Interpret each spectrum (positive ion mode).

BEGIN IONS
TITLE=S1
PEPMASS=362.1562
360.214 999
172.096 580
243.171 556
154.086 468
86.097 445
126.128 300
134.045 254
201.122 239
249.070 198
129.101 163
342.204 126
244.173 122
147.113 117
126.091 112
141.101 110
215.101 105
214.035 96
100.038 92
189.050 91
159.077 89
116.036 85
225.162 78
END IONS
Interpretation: Ion formula probably C14H24N3O8+. RT = 23 s.
Assigned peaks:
  86.097: C5H12N+
  100.038: C4H6NO2+
  126.091: C7H12NO+
  126.128: C8H16N+
  134.045: C4H8NO4+
  141.101: C7H13N2O+
  147.113: C6H15N2O2+
  154.086: C8H12NO2+
  159.077: C6H11N2O3+
  172.096: C8H14NO3+
  189.050: C6H9N2O5+
  201.122: C9H17N2O3+
  214.035: C8H8NO6+
  243.171: C12H23N2O3+
  249.070: C8H13N2O7+
Chance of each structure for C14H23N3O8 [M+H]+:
  Leu-Asp-Asp, CC(C)CC(N)C(=O)NC(CC(=O)O)C(=O)NC(CC(=O)O)C(=O)O: 21%
  Ile-Asp-Asp, CCC(C)C(N)C(=O)NC(CC(=O)O)C(=O)NC(CC(=O)O)C(=O)O: 7%
  Asp-Ile-Asp, CCC(C)C(NC(=O)C(N)CC(=O)O)C(=O)NC(CC(=O)O)C(=O)O: 4%
  none of these: 68%

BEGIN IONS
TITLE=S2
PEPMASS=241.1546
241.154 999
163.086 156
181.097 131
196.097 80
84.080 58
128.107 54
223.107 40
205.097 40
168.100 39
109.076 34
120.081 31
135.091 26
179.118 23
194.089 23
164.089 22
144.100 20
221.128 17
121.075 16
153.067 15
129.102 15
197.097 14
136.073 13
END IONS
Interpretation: Ion formula probably C12H21N2O3+. This scan alone may not settle the call. RT = 23 s.
Assigned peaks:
  84.080: C5H10N+
  109.076: C6H9N2+
  120.081: C8H10N+
  121.075: C7H9N2+
  128.107: C7H14NO+
  129.102: C6H13N2O+
  135.091: C8H11N2+
  163.086: C9H11N2O+
  179.118: C10H15N2O+
  181.097: C9H13N2O2+
  196.097: C10H14NO3+
  241.154: C12H21N2O3+ precursor

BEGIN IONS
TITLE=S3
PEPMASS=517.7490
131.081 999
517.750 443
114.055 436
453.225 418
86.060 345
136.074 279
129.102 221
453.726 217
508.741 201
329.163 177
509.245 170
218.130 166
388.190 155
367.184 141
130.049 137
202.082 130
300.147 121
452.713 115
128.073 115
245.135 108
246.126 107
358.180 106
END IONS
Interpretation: By mass alone: 131.081 C5H11N2O2+, 130.049 C5H8NO3+, 114.055 C5H8NO2+, 86.060 C4H8NO+. Formula: undetermined. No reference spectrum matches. RT = 24 s

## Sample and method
Source given for the study: food metagenome
MS platform: maXis
Method: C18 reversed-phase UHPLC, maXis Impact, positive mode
Extract: ethanol
Material: turkey
Title: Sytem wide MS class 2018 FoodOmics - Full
Tags: GFOP, MS course project, food, beverage, tomato, tea
